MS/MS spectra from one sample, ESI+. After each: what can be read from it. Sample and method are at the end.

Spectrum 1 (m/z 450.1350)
mz: 116.050, int: 999; mz: 127.018, int: 508; mz: 99.024, int: 343
mz: 231.077, int: 309 <C12H11N2O3+>; mz: 280.053, int: 277; mz: 214.051, int: 251
mz: 273.088, int: 248 <C11H17N2O4S+>; mz: 409.095, int: 189 <C14H23N3O7S2+•>; mz: 130.047, int: 174
mz: 182.060, int: 143; mz: 129.063, int: 113; mz: 263.026, int: 110 <C6H15O7S2+>
mz: 360.122, int: 104 <C14H22N3O6S+ loss of C3H6OS>; mz: 173.089, int: 102; mz: 145.030, int: 97
mz: 87.025, int: 95; mz: 84.043, int: 82; mz: 347.114, int: 79 <C15H23O7S+>
mz: 274.091, int: 71; mz: 144.046, int: 66; mz: 117.052, int: 66
mz: 245.095, int: 62 <C10H17N2O3S+>
Result: Ion formula probably C17H28N3O7S2+. Class: Carboxylic acids and derivatives. (p = 0.80). Retention 2.8 min.

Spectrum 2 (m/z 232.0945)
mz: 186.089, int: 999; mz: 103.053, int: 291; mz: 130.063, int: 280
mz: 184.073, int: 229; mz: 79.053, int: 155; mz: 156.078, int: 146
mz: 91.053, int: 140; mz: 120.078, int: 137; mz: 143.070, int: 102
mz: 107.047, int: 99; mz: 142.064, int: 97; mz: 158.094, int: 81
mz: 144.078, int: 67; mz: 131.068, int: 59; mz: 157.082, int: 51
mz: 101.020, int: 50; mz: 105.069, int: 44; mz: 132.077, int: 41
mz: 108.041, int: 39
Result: The ion is C13H14NO3+. Retention 3.7 min.

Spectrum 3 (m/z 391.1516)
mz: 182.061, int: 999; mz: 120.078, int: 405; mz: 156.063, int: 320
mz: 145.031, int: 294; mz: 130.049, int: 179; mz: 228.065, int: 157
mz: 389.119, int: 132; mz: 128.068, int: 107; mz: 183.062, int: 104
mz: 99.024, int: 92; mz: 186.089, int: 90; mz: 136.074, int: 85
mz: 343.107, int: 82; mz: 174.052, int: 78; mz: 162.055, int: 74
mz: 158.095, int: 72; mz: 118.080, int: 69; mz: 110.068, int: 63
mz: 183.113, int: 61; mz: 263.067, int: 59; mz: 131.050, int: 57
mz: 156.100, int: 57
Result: No annotation. Retention 3.4 min.

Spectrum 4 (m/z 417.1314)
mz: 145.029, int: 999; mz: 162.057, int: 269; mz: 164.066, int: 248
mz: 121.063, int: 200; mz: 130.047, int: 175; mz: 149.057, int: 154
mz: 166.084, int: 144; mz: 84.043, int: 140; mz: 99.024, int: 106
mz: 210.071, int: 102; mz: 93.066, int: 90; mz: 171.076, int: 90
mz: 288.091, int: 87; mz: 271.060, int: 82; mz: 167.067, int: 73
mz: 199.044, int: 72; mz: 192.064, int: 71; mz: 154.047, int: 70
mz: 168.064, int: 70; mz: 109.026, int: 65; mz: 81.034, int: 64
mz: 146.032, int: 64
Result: Small ions: 171.076 C7H11N2O3+. Retention 3.0 min.

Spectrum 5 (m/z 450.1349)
mz: 127.019, int: 999 <C4H5N3S+•>; mz: 214.051, int: 856; mz: 263.026, int: 740 <C6H15O7S2+>
mz: 273.088, int: 684 <C14H13N2O4+>; mz: 116.051, int: 464; mz: 409.094, int: 350 <C14H23N3O7S2+•>
mz: 74.005, int: 323 <C2H4NS+>; mz: 172.004, int: 322; mz: 280.052, int: 313
mz: 130.047, int: 299; mz: 231.077, int: 299 <C12H11N2O3+>; mz: 190.016, int: 206
mz: 129.063, int: 204; mz: 347.113, int: 198 <C13H21N3O6S+•>; mz: 177.031, int: 181
mz: 360.120, int: 176 <C14H22N3O6S+ loss of C3H6OS>; mz: 99.025, int: 153; mz: 140.031, int: 133
mz: 124.037, int: 131; mz: 128.020, int: 131; mz: 84.044, int: 129 <C4H6NO+>
mz: 215.054, int: 125
Result: [M+H]+ of C17H27N3O7S2; a weak lead is CC=CSCC(NC(=O)CCC(N)C(=O)O)C(=O)NC(CS(=O)C=CC)C(=O)O or something close to it. (p = 0.50). Retention 2.0 min.

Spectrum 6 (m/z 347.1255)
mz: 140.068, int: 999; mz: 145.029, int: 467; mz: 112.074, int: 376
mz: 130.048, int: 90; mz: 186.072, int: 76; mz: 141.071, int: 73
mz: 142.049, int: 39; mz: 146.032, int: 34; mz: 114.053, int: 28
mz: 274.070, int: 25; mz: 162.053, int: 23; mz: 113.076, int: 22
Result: Likely formula C14H22N2O6S ([M+H]+, ion C14H23N2O6S+). Much of the strong signal is not assigned to this ion. Retention 1.8 min.

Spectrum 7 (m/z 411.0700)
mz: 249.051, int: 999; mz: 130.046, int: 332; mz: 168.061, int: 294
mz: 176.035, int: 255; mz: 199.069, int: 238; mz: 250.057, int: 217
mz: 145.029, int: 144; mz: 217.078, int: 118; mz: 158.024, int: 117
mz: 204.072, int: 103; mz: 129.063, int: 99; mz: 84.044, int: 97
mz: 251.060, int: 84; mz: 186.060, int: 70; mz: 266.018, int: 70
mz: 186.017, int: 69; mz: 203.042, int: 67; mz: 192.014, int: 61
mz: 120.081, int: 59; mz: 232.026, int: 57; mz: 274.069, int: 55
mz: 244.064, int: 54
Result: Small ions: 120.081 C8H10N+, 84.044 C4H6NO+. Retention 2.7 min.

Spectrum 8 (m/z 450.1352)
mz: 127.019, int: 999 <C4H5N3S+•>; mz: 214.051, int: 703; mz: 273.088, int: 579 <C11H17N2O4S+>
mz: 263.026, int: 560 <C6H15O7S2+>; mz: 116.051, int: 454; mz: 409.096, int: 293 <C14H23N3O7S2+•>
mz: 172.004, int: 282; mz: 74.005, int: 281 <C2H4NS+>; mz: 130.047, int: 268
mz: 280.052, int: 239; mz: 231.077, int: 219 <C15H9N3+•>; mz: 177.031, int: 175
mz: 129.063, int: 174; mz: 99.025, int: 173; mz: 360.121, int: 150 <C14H22N3O6S+ loss of C3H6OS>
mz: 174.019, int: 144; mz: 190.014, int: 137; mz: 84.043, int: 131 <C4H6NO+>
mz: 347.113, int: 121 <C13H21N3O6S+•>; mz: 306.073, int: 118; mz: 140.032, int: 117
mz: 87.025, int: 104
Result: [M+H]+ of C17H27N3O7S2; a weak lead is CC=CSCC(NC(=O)CCC(N)C(=O)O)C(=O)NC(CS(=O)C=CC)C(=O)O or something close to it. (p = 0.50). Retention 2.1 min.

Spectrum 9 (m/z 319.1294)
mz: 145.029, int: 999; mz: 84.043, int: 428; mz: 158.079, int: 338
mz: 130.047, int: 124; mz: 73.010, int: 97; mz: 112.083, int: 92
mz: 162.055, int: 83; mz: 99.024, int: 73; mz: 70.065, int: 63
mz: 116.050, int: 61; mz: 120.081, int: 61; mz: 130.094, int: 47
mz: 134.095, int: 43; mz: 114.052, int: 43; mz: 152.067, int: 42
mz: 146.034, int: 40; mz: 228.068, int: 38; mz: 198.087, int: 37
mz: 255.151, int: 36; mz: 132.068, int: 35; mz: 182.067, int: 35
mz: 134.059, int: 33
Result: Likely formula C13H22N2O5S ([M+H]+, ion C13H23N2O5S+). Retention 3.4 min.

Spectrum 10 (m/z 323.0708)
mz: 195.032, int: 999 <C6H11O5S+>; mz: 236.071, int: 628; mz: 104.981, int: 269 <C2HO5+>
mz: 120.077, int: 210; mz: 84.042, int: 168; mz: 191.080, int: 131 <C10H11N2O2+>
mz: 120.010, int: 125; mz: 130.047, int: 113; mz: 192.098, int: 111
mz: 194.026, int: 82 <C9H8NO2S+>; mz: 159.060, int: 65; mz: 186.093, int: 64
mz: 131.048, int: 64 <C9H7O+>; mz: 136.062, int: 63; mz: 231.109, int: 56
mz: 157.074, int: 56; mz: 132.079, int: 53; mz: 166.083, int: 52
mz: 199.067, int: 51; mz: 321.190, int: 51; mz: 232.135, int: 48
mz: 186.021, int: 46 <C7H8NO3S+>
Result: Likely gamma-glutamyl-S-allylmercaptocysteine, C=CCSSCC(NC(=O)CCC(N)C(=O)O)C(=O)O (C11H18N2O5S2, [M+H]+). Class: Carboxylic acids and derivatives. A better scan would help confirm this. (p = 0.71). Retention 3.3 min.
Structure candidates for C11H18N2O5S2 [M+H]+, most likely first: gamma-glutamyl-S-allylmercaptocysteine, C=CCSSCC(NC(=O)CCC(N)C(=O)O)C(=O)O 0.71; other 0.29

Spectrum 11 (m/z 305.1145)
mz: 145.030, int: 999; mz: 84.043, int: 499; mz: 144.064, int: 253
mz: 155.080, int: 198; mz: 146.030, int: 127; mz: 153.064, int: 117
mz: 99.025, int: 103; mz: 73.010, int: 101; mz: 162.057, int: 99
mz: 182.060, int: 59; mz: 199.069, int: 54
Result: Likely formula C12H20N2O5S ([M+H]+, ion C12H21N2O5S+). Retention 2.5 min.

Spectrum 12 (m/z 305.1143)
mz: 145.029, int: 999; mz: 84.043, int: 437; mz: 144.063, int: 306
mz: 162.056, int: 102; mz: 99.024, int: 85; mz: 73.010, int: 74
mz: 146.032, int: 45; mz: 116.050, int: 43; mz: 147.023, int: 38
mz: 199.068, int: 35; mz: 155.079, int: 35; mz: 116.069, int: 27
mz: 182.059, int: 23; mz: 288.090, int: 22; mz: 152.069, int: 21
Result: Likely formula C12H20N2O5S ([M+H]+, ion C12H21N2O5S+). Retention 2.5 min.

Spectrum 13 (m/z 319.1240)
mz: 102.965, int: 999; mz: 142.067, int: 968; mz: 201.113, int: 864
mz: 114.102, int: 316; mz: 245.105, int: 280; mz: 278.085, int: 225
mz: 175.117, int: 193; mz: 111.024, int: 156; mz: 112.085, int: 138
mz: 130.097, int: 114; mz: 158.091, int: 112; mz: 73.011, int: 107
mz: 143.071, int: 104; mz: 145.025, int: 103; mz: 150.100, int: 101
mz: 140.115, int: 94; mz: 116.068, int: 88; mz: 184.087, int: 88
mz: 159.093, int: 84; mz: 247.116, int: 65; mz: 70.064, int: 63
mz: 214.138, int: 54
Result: Small ions: 158.091 C6H12N3O2+, 130.097 C5H12N3O+, 114.102 C5H12N3+, 70.064 C4H8N+. Retention 2.1 min.

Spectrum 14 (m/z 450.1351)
mz: 116.051, int: 999; mz: 127.019, int: 512 <C4H5N3S+•>; mz: 99.024, int: 374
mz: 280.053, int: 297; mz: 273.088, int: 263 <C14H13N2O4+>; mz: 231.077, int: 262 <C15H9N3+•>
mz: 214.051, int: 234; mz: 130.047, int: 167; mz: 409.095, int: 158 <C14H23N3O7S2+•>
mz: 182.061, int: 134; mz: 263.026, int: 118 <C6H15O7S2+>; mz: 173.090, int: 95
mz: 360.120, int: 89 <C14H22N3O6S+ loss of C3H6OS>; mz: 84.043, int: 80; mz: 129.063, int: 77
mz: 144.045, int: 71 <C9H6NO+>; mz: 347.113, int: 71; mz: 117.053, int: 71
mz: 170.078, int: 64; mz: 171.074, int: 62; mz: 87.025, int: 54 <C4H7S+>
mz: 112.037, int: 51
Result: Ion formula probably C17H28N3O7S2+. Class: Carboxylic acids and derivatives. (p = 0.80). Retention 2.8 min.

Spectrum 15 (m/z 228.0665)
mz: 145.029, int: 999; mz: 73.010, int: 785 <C3H5S+>; mz: 156.063, int: 351
mz: 128.069, int: 146; mz: 99.024, int: 99; mz: 86.988, int: 73
mz: 58.994, int: 57 <C2H3S+>; mz: 142.029, int: 52; mz: 163.043, int: 51
mz: 147.026, int: 48 <C9H7S+ loss of CH7NO3>; mz: 146.032, int: 46; mz: 94.065, int: 35
mz: 80.049, int: 33; mz: 75.008, int: 32; mz: 138.056, int: 30
mz: 110.057, int: 29; mz: 199.085, int: 25; mz: 120.078, int: 23
mz: 74.014, int: 23; mz: 82.065, int: 22; mz: 130.062, int: 22
mz: 108.041, int: 20
Result: Ion formula probably C10H14NO3S+. (p = 0.63). Retention 3.2 min.

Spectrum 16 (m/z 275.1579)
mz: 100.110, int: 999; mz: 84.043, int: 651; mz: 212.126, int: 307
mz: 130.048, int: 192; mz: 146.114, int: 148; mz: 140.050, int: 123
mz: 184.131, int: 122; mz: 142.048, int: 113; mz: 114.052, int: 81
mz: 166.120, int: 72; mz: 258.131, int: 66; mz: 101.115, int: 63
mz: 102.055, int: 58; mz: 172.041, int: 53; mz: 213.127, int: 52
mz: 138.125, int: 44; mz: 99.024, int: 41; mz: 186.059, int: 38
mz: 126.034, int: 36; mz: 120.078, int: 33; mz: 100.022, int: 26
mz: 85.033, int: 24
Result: Not annotated. Retention 3.2 min.

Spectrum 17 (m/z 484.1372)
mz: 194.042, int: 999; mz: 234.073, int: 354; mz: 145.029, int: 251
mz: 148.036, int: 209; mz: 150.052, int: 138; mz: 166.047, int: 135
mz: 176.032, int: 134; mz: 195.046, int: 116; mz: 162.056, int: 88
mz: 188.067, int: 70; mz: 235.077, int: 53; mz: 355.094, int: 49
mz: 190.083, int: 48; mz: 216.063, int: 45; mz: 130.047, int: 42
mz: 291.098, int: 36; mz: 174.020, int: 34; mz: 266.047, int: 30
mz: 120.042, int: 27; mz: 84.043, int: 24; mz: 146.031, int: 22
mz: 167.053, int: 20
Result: Candidate ion formulas, none certain: C23H27NNaO7S+, score 0.17. Retention 3.4 min.

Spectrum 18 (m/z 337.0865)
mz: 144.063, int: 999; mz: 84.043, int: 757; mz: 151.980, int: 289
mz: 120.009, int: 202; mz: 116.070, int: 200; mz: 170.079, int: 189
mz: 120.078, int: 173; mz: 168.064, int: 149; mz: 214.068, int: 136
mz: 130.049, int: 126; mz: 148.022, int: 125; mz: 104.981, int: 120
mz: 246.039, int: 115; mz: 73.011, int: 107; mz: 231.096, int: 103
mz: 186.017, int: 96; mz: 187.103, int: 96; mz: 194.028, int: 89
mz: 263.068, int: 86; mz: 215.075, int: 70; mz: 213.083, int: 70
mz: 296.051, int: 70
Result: Ion formula probably C12H21N2O5S2+. Retention 3.4 min.

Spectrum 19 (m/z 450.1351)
mz: 127.019, int: 999 <C4H5N3S+•>; mz: 214.051, int: 802; mz: 273.088, int: 682 <C14H13N2O4+>
mz: 263.026, int: 602 <C6H15O7S2+>; mz: 116.051, int: 478; mz: 409.096, int: 354 <C14H23N3O7S2+•>
mz: 172.004, int: 306; mz: 74.005, int: 283 <C2H4NS+>; mz: 231.077, int: 271 <C12H11N2O3+>
mz: 130.047, int: 265; mz: 280.052, int: 258; mz: 360.120, int: 178 <C14H22N3O6S+ loss of C3H6OS>
mz: 177.030, int: 171; mz: 99.024, int: 171; mz: 129.064, int: 165
mz: 190.014, int: 160; mz: 347.112, int: 152 <C13H21N3O6S+•>; mz: 84.043, int: 139
mz: 174.019, int: 137; mz: 140.032, int: 133; mz: 306.073, int: 129 <C14H16N3OS2+>
mz: 128.019, int: 107 <CH6NO6+>
Result: [M+H]+ of C17H27N3O7S2; a weak lead is CC=CSCC(NC(=O)CCC(N)C(=O)O)C(=O)NC(CS(=O)C=CC)C(=O)O or something close to it. (p = 0.50). Retention 2.1 min.

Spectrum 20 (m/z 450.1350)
mz: 145.029, int: 999; mz: 228.066, int: 334 <C13H10NO3+>; mz: 186.060, int: 133 <C4H12NO7+>
mz: 409.094, int: 103; mz: 162.056, int: 97; mz: 199.067, int: 93
mz: 248.044, int: 88; mz: 84.043, int: 84; mz: 116.052, int: 77 <C5H10NS+>
mz: 137.011, int: 76; mz: 146.032, int: 75; mz: 156.062, int: 66
mz: 229.069, int: 62; mz: 227.083, int: 59; mz: 342.113, int: 54
mz: 214.052, int: 43; mz: 360.120, int: 41 <C14H22N3O6S+ loss of C3H6OS>; mz: 127.019, int: 38
mz: 203.046, int: 38; mz: 329.100, int: 36; mz: 231.076, int: 35
mz: 392.070, int: 35
Result: Likely formula C17H27N3O7S2 ([M+H]+, ion C17H28N3O7S2+). Class: Carboxylic acids and derivatives. (p = 0.89). Retention 2.6 min.
Structure candidates for C17H27N3O7S2 [M+H]+, most likely first: C=CCSCC(NC(=O)CCC(N)C(=O)NC(C[S+]([O-])CC=C)C(=O)O)C(=O)O (in silico) 0.17; CC=CSCC(NC(=O)C(CS(=O)C=CC)NC(=O)CCC(N)C(=O)O)C(=O)O 0.07; other 0.76

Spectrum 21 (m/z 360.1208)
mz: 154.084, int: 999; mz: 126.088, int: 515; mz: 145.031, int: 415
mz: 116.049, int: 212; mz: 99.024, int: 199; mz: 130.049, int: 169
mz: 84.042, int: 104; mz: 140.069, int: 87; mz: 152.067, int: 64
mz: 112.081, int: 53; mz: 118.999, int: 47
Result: Small ions: 116.049 C8H6N+. Retention 2.8 min.

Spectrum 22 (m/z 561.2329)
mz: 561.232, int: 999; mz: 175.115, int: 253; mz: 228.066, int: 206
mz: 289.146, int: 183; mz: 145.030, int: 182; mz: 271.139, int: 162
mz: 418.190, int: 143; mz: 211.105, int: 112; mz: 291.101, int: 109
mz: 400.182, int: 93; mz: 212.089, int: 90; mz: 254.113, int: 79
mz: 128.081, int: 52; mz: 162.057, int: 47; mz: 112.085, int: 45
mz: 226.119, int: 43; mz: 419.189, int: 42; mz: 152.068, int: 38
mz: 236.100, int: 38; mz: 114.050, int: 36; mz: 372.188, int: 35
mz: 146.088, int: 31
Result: Small ions: 128.081 C5H10N3O+. Retention 2.8 min.

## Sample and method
Source given for the study: food metagenome
Acquired on: maXis
Study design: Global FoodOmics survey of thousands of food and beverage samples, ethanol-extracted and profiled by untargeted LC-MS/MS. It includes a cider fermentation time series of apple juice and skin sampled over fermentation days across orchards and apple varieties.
Material: food
Method: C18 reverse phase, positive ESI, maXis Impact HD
Extract: ethanol-water
Project: GFOP - Food - Plate1-26;28
Keywords: Food, Global FoodOmics, GFOP, Beverage
Repository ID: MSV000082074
